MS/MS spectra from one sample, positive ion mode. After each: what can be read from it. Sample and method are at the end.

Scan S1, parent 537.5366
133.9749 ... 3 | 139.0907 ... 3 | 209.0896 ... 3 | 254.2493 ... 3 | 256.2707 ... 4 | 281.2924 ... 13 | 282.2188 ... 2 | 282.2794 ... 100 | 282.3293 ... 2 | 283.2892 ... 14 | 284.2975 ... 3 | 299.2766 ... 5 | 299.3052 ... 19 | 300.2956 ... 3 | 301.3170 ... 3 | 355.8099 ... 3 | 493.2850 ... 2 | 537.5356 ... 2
[M+H]+ of C34H68N2O2; a weak lead is N-[2-(hexadecanoylamino)ethyl]hexadecanamide, CCCCCCCCCCCCCCCC(=O)NCCNC(=O)CCCCCCCCCCCCCCC or something close to it. Confidence 0.58. Retention 10.4 min.
Peak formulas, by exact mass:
- 537.5356: precursor
- 299.3052: C18H39N2O+
- 282.2794: C18H36NO+
- 281.2924: C18H37N2+
Chance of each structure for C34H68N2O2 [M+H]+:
- 58% N-[2-(hexadecanoylamino)ethyl]hexadecanamide, CCCCCCCCCCCCCCCC(=O)NCCNC(=O)CCCCCCCCCCCCCCC
- 42% other

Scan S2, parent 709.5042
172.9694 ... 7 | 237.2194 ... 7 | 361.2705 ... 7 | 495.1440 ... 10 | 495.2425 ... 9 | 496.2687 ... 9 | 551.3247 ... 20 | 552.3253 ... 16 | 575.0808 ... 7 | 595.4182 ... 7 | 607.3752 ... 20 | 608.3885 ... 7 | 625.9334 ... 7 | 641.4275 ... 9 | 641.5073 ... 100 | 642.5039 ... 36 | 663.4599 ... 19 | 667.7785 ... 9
Best ion formula, uncertain: C37H74O10P+. Retention 10.6 min.
Peak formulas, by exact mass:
- 663.4599: C35H68O9P+ (loss of C2H6O)
- 361.2705: C23H37O3+
- 237.2194: C16H29O+

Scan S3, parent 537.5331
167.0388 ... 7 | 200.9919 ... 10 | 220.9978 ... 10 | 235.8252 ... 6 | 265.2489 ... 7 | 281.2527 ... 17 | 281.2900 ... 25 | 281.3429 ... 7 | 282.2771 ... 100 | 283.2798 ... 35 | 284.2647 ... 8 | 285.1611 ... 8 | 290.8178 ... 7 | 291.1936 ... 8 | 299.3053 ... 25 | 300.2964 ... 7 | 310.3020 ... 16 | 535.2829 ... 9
C34H69N2O2+; most likely C34H68N2O2 as [M+H]+. No structure assigned. Confidence 0.76. Retention 10.4 min.
Peak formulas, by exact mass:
- 299.3053: C18H39N2O+
- 282.2771: C18H36NO+
Chance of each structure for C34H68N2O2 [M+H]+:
- 29% N-[2-(hexadecanoylamino)ethyl]hexadecanamide, CCCCCCCCCCCCCCCC(=O)NCCNC(=O)CCCCCCCCCCCCCCC
- 3% 2-hexyl-N-[2-(2-hexyldecanoylamino)ethyl]decanamide, CCCCCCCCC(CCCCCC)C(=O)NCCNC(=O)C(CCCCCC)CCCCCCCC
- 68% other

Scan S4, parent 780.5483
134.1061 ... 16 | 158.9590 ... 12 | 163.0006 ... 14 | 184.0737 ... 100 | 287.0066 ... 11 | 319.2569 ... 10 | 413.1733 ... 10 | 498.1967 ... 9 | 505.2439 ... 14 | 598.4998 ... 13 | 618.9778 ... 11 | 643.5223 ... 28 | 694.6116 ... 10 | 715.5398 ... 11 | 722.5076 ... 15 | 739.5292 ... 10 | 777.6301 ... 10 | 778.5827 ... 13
Tentatively the lipid PC 36:5 (C44H78NO8P, [M+H]+). Confidence 0.58. Retention 11.3 min.
Peak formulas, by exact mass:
- 739.5292: C42H76O8P+ (loss of C2H3N)
- 722.5076: C41H73NO7P+ (loss of C3H6O)
- 643.5223: C41H72O3P+
- 163.0006: CH8O7P+

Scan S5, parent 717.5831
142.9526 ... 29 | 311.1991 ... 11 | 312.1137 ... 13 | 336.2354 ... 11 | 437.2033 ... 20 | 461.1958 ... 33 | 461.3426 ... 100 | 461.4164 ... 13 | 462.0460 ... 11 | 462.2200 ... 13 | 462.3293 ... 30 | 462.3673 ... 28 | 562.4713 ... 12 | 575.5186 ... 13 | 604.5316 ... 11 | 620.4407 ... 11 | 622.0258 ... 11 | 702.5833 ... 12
Best ion formula, uncertain: C41H82O7P+. A better scan would help confirm this. Retention 10.4 min.

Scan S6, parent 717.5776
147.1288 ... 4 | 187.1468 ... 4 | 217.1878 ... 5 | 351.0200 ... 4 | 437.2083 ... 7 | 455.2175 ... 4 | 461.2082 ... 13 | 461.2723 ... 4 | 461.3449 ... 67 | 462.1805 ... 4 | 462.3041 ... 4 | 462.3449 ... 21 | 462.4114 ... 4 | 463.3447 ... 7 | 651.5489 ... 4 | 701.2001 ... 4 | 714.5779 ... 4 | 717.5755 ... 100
Best ion formula, uncertain: C41H82O7P+. Retention 10.5 min.

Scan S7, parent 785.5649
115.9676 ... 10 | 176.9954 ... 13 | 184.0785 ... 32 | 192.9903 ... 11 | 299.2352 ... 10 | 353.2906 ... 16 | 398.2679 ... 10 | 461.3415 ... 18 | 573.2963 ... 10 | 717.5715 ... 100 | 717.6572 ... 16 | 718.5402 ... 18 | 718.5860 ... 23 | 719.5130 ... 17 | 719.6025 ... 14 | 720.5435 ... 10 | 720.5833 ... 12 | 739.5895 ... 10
Best ion formula, uncertain: C42H83NaO9P+. Retention 10.7 min.
Peak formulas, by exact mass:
- 719.5130: C37H77NaO9P+ (loss of C5H6)
- 461.3415: C25H50O5P+

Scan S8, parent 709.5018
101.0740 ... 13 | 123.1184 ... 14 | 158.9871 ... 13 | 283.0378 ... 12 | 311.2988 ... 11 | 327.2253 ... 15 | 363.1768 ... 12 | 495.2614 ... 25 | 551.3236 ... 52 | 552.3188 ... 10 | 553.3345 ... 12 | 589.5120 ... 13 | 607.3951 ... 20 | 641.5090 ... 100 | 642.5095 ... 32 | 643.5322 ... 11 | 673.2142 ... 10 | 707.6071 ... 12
Best ion formula, uncertain: C37H74O10P+. This ion alone may not settle the call. Retention 10.6 min.

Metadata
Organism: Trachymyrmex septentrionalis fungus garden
Acquired on: maXis
Method: C18 UHPLC, maXis Q-TOF ESI
Material: fungus garden
Extract: DCM:MeOH 2:1
Study: 20180213 NSF FGA metadata MassIVE
Tags: Fungus-growing Ants, Trachymyrmex septentrionalis
